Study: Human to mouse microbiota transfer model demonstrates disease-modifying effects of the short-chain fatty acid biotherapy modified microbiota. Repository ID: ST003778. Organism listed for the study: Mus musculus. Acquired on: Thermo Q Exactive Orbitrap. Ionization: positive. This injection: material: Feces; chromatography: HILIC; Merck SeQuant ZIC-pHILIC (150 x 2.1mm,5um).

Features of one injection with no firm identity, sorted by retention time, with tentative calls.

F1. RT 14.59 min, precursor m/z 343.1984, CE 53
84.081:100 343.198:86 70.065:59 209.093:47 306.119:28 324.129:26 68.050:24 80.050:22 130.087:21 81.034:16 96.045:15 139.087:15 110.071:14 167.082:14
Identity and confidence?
Ion formula probably C15H27N4O5+. This spectrum alone may not be enough to confirm it. The spectrum may be mixed.
Peak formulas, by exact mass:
- m/z 68.050 C4H6N+
- m/z 70.065 C4H8N+
- m/z 80.050 C5H6N+
- m/z 81.034 C5H5O+
- m/z 84.081 C5H10N+
- m/z 96.045 C5H6NO+
- m/z 110.071 C5H8N3+
- m/z 130.087 C6H12NO2+
- m/z 139.087 C7H11N2O+
- m/z 167.082 C8H11N2O2+
- m/z 209.093 C10H13N2O3+
- m/z 343.198 C15H27N4O5+ (precursor)

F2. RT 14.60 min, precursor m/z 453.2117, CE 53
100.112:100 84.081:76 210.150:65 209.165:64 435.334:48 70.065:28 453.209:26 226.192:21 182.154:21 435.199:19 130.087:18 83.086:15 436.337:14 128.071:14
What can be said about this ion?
Small ions: 130.087 C6H12NO2+, 128.071 C6H10NO2+, 100.112 C6H14N+, 84.081 C5H10N+, 83.086 C6H11+, 70.065 C4H8N+. Commonly read as 84.081 (lysine or pipecolate immonium), 70.065 (proline immonium), though other structures fit. Tentative formulas, best first: C17H34N4O8P+ (score 0.46, explains 78%). The spectrum may be mixed.

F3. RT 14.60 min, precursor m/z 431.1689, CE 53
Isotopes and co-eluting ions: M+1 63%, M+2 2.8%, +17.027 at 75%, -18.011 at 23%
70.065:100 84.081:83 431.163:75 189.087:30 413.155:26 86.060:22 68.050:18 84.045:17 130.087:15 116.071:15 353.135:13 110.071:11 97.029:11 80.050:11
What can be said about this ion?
Small ions: 130.087 C6H12NO2+, 116.071 C5H10NO2+, 110.071 C5H8N3+, 97.029 C5H5O2+, 86.060 C4H8NO+, 84.081 C5H10N+, 84.045 C4H6NO+, 80.050 C5H6N+, 70.065 C4H8N+, 68.050 C4H6N+. Commonly read as 84.081 (lysine or pipecolate immonium), 84.045 (glutamate or glutamine fragment), 70.065 (proline immonium), though other structures fit.

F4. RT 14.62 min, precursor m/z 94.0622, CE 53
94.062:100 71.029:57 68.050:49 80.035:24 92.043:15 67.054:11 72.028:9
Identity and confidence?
Unassigned.

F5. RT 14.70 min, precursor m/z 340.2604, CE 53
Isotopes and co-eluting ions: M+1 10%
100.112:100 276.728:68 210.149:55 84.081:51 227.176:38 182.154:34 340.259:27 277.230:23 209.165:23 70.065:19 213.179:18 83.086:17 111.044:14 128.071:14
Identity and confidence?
Small ions: 128.071 C6H10NO2+, 111.044 C6H7O2+, 100.112 C6H14N+, 84.081 C5H10N+, 83.086 C6H11+, 70.065 C4H8N+. Commonly read as 84.081 (lysine or pipecolate immonium), 70.065 (proline immonium), though other structures fit.

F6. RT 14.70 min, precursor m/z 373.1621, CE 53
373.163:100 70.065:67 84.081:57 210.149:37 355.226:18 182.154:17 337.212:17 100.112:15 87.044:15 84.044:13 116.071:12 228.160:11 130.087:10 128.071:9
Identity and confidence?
Small ions: 130.087 C6H12NO2+, 128.071 C6H10NO2+, 116.071 C5H10NO2+, 100.112 C6H14N+, 87.044 C4H7O2+, 84.081 C5H10N+, 84.044 C4H6NO+, 70.065 C4H8N+. Commonly read as 84.081 (lysine or pipecolate immonium), 84.044 (glutamate or glutamine fragment), 70.065 (proline immonium), though other structures fit. The spectrum may be mixed.

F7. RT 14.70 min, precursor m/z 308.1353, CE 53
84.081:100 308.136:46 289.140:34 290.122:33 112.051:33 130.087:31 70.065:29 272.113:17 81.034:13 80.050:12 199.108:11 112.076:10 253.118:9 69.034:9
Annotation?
Likely formula C12H21NO8 ([M+H]+, ion C12H22NO8+). The spectrum may be mixed.
Peak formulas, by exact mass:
- m/z 69.034 C4H5O+
- m/z 70.065 C4H8N+
- m/z 80.050 C5H6N+
- m/z 81.034 C5H5O+
- m/z 84.081 C5H10N+
- m/z 112.076 C6H10NO+
- m/z 130.087 C6H12NO2+
- m/z 272.113 C12H18NO6+ loss of 2 H2O
- m/z 308.136 C12H22NO8+ (precursor)

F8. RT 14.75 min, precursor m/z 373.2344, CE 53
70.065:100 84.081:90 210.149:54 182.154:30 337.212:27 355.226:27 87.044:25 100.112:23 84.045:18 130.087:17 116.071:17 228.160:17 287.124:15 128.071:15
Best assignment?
Likely formula C18H32N2O6 ([M+H]+, ion C18H33N2O6+). The spectrum may be mixed.
Candidates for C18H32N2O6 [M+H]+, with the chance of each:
- O=C(O)CCCCC(=O)NCCCCCCNC(=O)CCCCC(=O)O 26%
- something else 74%
Peak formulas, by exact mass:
- m/z 70.065 C4H8N+
- m/z 84.045 C4H6NO+
- m/z 84.081 C5H10N+
- m/z 87.044 C4H7O2+
- m/z 100.112 C6H14N+
- m/z 116.071 C5H10NO2+
- m/z 128.071 C6H10NO2+
- m/z 130.087 C6H12NO2+
- m/z 182.154 C11H20NO+
- m/z 210.149 C12H20NO2+
- m/z 228.160 C12H22NO3+
- m/z 287.124 C12H19N2O6+ loss of C6H14
- m/z 337.212 C18H29N2O4+ loss of 2 H2O

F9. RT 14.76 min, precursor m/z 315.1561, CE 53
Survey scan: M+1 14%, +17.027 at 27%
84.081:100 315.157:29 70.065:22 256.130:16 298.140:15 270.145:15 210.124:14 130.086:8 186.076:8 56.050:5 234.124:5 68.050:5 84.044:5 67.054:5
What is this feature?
Small ions: 130.086 C6H12NO2+, 84.081 C5H10N+, 70.065 C4H8N+, 56.050 C3H6N+. Commonly read as 84.081 (lysine or pipecolate immonium), 70.065 (proline immonium), though other structures fit.

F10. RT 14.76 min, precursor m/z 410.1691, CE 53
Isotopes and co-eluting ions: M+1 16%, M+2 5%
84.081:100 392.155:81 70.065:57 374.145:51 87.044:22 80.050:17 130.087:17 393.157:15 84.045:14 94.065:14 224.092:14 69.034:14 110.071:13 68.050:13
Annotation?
Small ions: 130.087 C6H12NO2+, 110.071 C5H8N3+, 94.065 C6H8N+, 87.044 C4H7O2+, 84.081 C5H10N+, 84.045 C4H6NO+, 80.050 C5H6N+, 70.065 C4H8N+, 69.034 C4H5O+, 68.050 C4H6N+. Commonly read as 84.081 (lysine or pipecolate immonium), 70.065 (proline immonium), though other structures fit.

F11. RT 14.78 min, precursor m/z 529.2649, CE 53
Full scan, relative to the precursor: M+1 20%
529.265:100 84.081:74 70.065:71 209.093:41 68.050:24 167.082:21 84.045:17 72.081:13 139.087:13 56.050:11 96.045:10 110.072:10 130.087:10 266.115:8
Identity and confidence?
Small ions: 167.082 C8H11N2O2+, 139.087 C7H11N2O+, 130.087 C6H12NO2+, 110.072 C5H8N3+, 96.045 C5H6NO+, 84.081 C5H10N+, 84.045 C4H6NO+, 72.081 C4H10N+, 70.065 C4H8N+, 68.050 C4H6N+, 56.050 C3H6N+. Commonly read as 84.081 (lysine or pipecolate immonium), 84.045 (glutamate or glutamine fragment), 70.065 (proline immonium), though other structures fit.

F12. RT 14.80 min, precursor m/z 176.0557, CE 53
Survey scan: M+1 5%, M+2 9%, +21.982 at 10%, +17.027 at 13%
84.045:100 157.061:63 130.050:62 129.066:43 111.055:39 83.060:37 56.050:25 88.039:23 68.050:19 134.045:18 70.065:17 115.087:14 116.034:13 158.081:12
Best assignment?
Likely formula C6H9NO5 ([M+H]+, ion C6H10NO5+). Likely class: Carboxylic acids and derivatives.
Peak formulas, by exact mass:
- m/z 56.050 C3H6N+
- m/z 68.050 C4H6N+
- m/z 70.065 C4H8N+
- m/z 84.045 C4H6NO+ loss of C2H4O4
- m/z 88.039 C3H6NO2+ loss of C3H4O3
- m/z 116.034 C4H6NO3+ loss of C2H4O2
- m/z 130.050 C5H8NO3+ loss of CH2O2
- m/z 134.045 C4H8NO4+ loss of C2H2O

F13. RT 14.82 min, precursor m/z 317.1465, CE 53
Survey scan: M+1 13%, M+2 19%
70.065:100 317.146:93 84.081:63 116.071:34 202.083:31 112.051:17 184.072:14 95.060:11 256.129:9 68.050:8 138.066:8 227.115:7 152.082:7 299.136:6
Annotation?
Likely formula C12H20N4O6 ([M+H]+, ion C12H21N4O6+).
Candidates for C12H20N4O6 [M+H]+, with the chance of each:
- NC(CCCN=C1N=C(CC(O)C(O)CO)C(=O)N1)C(=O)O 30%
- something else 70%
Peak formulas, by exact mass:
- m/z 68.050 C4H6N+
- m/z 70.065 C4H8N+
- m/z 84.081 C5H10N+
- m/z 95.060 C5H7N2+
- m/z 112.051 C4H6N3O+
- m/z 116.071 C5H10NO2+
- m/z 138.066 C6H8N3O+
- m/z 152.082 C7H10N3O+
- m/z 184.072 C7H10N3O3+
- m/z 202.083 C7H12N3O4+
- m/z 227.115 C9H15N4O3+ loss of C3H6O3
- m/z 256.129 C11H18N3O4+ loss of CH3NO2
- m/z 299.136 C12H19N4O5+ loss of H2O
- m/z 317.146 C12H21N4O6+ (precursor)

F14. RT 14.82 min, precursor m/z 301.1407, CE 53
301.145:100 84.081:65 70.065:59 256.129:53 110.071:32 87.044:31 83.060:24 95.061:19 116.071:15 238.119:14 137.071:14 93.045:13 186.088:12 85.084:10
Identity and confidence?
Small ions: 137.071 C7H9N2O+, 116.071 C5H10NO2+, 110.071 C5H8N3+, 95.061 C5H7N2+, 93.045 C5H5N2+, 87.044 C4H7O2+, 84.081 C5H10N+, 83.060 C4H7N2+, 70.065 C4H8N+. Commonly read as 110.071 (histidine immonium), 84.081 (lysine or pipecolate immonium), 70.065 (proline immonium), though other structures fit. The spectrum may be mixed.

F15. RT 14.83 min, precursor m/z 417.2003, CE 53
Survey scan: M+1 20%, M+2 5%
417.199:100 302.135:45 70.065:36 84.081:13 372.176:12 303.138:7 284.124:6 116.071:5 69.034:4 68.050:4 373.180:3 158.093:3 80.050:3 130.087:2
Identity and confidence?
Small ions: 158.093 C6H12N3O2+, 116.071 C5H10NO2+, 84.081 C5H10N+, 80.050 C5H6N+, 70.065 C4H8N+, 69.034 C4H5O+, 68.050 C4H6N+. Commonly read as 84.081 (lysine or pipecolate immonium), 70.065 (proline immonium), though other structures fit.

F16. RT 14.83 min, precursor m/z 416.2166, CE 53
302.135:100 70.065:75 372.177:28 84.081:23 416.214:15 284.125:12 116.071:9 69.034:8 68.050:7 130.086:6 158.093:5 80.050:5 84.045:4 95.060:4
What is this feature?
Ion formula probably C20H31N3NaO5+. This spectrum alone may not be enough to confirm it. The spectrum may be mixed.

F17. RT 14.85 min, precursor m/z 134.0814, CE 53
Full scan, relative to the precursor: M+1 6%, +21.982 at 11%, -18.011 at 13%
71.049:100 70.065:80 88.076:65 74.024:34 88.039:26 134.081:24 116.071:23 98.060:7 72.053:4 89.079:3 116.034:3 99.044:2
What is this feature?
Likely NC(CCCO)C(=O)O (C5H11NO3, [M+H]+). Likely class: Carboxylic acids and derivatives.
Candidates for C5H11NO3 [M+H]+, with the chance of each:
- NC(CCCO)C(=O)O 72%
- something else 28%
Peak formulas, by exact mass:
- m/z 70.065 C4H8N+ loss of CH2O2 + H2O
- m/z 71.049 C4H7O+ loss of CH5NO2
- m/z 74.024 C2H4NO2+ loss of C3H8O
- m/z 88.039 C3H6NO2+ loss of C2H6O
- m/z 88.076 C4H10NO+ loss of CH2O2
- m/z 98.060 C5H8NO+ loss of 2 H2O
- m/z 116.071 C5H10NO2+ loss of H2O
- m/z 134.081 C5H12NO3+ (precursor)

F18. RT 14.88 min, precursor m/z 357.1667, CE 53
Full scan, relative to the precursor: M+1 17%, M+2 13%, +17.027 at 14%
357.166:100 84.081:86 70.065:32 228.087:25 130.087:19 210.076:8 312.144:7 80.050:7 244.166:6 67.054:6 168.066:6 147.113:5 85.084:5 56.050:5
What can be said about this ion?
Small ions: 168.066 C8H10NO3+, 147.113 C6H15N2O2+, 130.087 C6H12NO2+, 84.081 C5H10N+, 80.050 C5H6N+, 70.065 C4H8N+, 67.054 C5H7+, 56.050 C3H6N+. Commonly read as 84.081 (lysine or pipecolate immonium), 70.065 (proline immonium), though other structures fit. Tentative formulas, best first: C16H25N2O7+ (score 0.50, explains 86%).

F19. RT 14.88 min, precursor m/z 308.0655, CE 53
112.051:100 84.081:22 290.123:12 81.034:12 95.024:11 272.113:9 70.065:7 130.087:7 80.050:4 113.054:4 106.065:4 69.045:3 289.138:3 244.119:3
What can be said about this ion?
Tentatively 2'-deoxycytidine 5'-monophosphate, Nc1ccn(C2CC(O)C(COP(=O)(O)O)O2)c(=O)n1 or a related isomer (C9H14N3O7P, [M+H]+). The spectrum may be mixed.
Candidates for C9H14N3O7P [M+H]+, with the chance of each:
- 2'-deoxycytidine 5'-monophosphate, Nc1ccn(C2CC(O)C(COP(=O)(O)O)O2)c(=O)n1 25%
- something else 75%
Peak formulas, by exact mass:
- m/z 70.065 C4H8N+
- m/z 80.050 C5H6N+
- m/z 81.034 C5H5O+
- m/z 84.081 C5H10N+
- m/z 95.024 C4H3N2O+
- m/z 112.051 C4H6N3O+
- m/z 130.087 C6H12NO2+

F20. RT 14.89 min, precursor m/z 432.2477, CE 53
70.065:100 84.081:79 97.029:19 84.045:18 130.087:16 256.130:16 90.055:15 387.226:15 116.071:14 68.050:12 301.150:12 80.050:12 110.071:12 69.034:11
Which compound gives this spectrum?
Small ions: 130.087 C6H12NO2+, 116.071 C5H10NO2+, 110.071 C5H8N3+, 97.029 C5H5O2+, 90.055 C3H8NO2+, 84.081 C5H10N+, 84.045 C4H6NO+, 80.050 C5H6N+, 70.065 C4H8N+, 69.034 C4H5O+, 68.050 C4H6N+. Commonly read as 84.081 (lysine or pipecolate immonium), 84.045 (glutamate or glutamine fragment), 70.065 (proline immonium), though other structures fit. Tentative formulas, best first: C21H35N3NaO5+ (score 0.18, explains 92%). The spectrum may be mixed.

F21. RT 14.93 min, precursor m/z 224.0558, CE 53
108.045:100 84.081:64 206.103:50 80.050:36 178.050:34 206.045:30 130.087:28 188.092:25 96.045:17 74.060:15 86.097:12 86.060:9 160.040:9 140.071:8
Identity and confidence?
Likely formula C10H9NO5 ([M+H]+, ion C10H10NO5+). The spectrum may be mixed.
Peak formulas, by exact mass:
- m/z 80.050 C5H6N+
- m/z 96.045 C5H6NO+
- m/z 108.045 C6H6NO+
- m/z 140.071 C7H10NO2+ loss of C3O3
- m/z 160.040 C9H6NO2+ loss of CH2O2 + H2O
- m/z 178.050 C9H8NO3+ loss of CH2O2
- m/z 206.045 C10H8NO4+ loss of H2O

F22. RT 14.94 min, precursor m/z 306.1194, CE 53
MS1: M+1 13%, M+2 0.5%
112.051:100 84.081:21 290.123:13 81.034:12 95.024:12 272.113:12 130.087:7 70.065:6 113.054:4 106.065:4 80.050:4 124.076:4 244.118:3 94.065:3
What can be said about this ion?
Composition C12H20NO8+; not identified further. A better scan would help confirm this.

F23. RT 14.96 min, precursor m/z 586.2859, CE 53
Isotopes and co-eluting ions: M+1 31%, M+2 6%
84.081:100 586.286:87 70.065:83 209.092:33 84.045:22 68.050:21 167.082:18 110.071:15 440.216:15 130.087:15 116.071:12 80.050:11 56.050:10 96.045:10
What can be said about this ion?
Small ions: 130.087 C6H12NO2+, 116.071 C5H10NO2+, 110.071 C5H8N3+, 96.045 C5H6NO+, 84.081 C5H10N+, 84.045 C4H6NO+, 80.050 C5H6N+, 70.065 C4H8N+, 68.050 C4H6N+, 56.050 C3H6N+. Commonly read as 110.071 (histidine immonium), 84.081 (lysine or pipecolate immonium), 84.045 (glutamate or glutamine fragment), though other structures fit.

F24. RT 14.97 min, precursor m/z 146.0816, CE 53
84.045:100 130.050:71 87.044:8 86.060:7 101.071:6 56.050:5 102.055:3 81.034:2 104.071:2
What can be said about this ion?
Likely formula C6H11NO3 ([M+H]+, ion C6H12NO3+). Likely class: Carboxylic acids and derivatives. The spectrum may be mixed.
Peak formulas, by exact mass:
- m/z 56.050 C3H6N+ loss of C3H6O3
- m/z 84.045 C4H6NO+ loss of C2H6O2
- m/z 86.060 C4H8NO+ loss of C2H4O2
- m/z 87.044 C4H7O2+ loss of C2H5NO
- m/z 130.050 C5H8NO3+ loss of CH4

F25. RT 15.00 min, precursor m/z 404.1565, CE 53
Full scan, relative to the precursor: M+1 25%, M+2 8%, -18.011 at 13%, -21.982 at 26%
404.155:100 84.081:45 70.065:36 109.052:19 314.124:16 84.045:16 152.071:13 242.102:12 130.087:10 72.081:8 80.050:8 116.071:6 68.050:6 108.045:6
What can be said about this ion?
Mass differences fit C6H10O5 to 242.102, C12H20O10 to 80.050. Tentative formulas, best first: C17H26NO10+ (score 0.71, explains 100%). Assuming C17H26NO10+: fragment formulas: 314.124 C14H20NO7+, 242.102 C11H16NO5+, 152.071 C8H10NO2+.

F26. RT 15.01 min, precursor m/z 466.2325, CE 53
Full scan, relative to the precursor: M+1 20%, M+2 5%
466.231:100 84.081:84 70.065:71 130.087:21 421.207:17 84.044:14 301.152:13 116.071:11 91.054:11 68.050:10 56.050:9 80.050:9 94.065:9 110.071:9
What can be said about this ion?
Small ions: 130.087 C6H12NO2+, 116.071 C5H10NO2+, 110.071 C5H8N3+, 94.065 C6H8N+, 91.054 C7H7+, 84.081 C5H10N+, 84.044 C4H6NO+, 80.050 C5H6N+, 70.065 C4H8N+, 68.050 C4H6N+, 56.050 C3H6N+. Commonly read as 84.081 (lysine or pipecolate immonium), 84.044 (glutamate or glutamine fragment), 70.065 (proline immonium), though other structures fit.

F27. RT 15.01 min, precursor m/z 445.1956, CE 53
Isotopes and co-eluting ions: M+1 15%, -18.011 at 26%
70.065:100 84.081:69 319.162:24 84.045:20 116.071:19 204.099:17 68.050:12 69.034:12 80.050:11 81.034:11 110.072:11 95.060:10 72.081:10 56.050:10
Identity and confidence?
Small ions: 116.071 C5H10NO2+, 110.072 C5H8N3+, 95.060 C5H7N2+, 84.081 C5H10N+, 84.045 C4H6NO+, 81.034 C5H5O+, 80.050 C5H6N+, 72.081 C4H10N+, 70.065 C4H8N+, 69.034 C4H5O+, 68.050 C4H6N+, 56.050 C3H6N+. Commonly read as 84.081 (lysine or pipecolate immonium), 84.045 (glutamate or glutamine fragment), 70.065 (proline immonium), though other structures fit.

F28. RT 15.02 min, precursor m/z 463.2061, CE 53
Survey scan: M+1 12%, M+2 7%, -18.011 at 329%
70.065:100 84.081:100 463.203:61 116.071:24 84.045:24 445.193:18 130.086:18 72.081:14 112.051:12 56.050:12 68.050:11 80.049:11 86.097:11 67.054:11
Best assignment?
Small ions: 130.086 C6H12NO2+, 116.071 C5H10NO2+, 112.051 C4H6N3O+, 86.097 C5H12N+, 84.081 C5H10N+, 84.045 C4H6NO+, 80.049 C5H6N+, 72.081 C4H10N+, 70.065 C4H8N+, 68.050 C4H6N+, 67.054 C5H7+, 56.050 C3H6N+. Commonly read as 84.081 (lysine or pipecolate immonium), 84.045 (glutamate or glutamine fragment), 70.065 (proline immonium), though other structures fit. Tentative formulas, best first: C19H27N8O6+ (score 0.36, explains 95%).

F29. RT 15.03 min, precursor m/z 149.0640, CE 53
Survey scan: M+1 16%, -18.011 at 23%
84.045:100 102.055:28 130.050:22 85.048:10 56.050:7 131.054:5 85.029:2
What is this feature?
Not annotated.
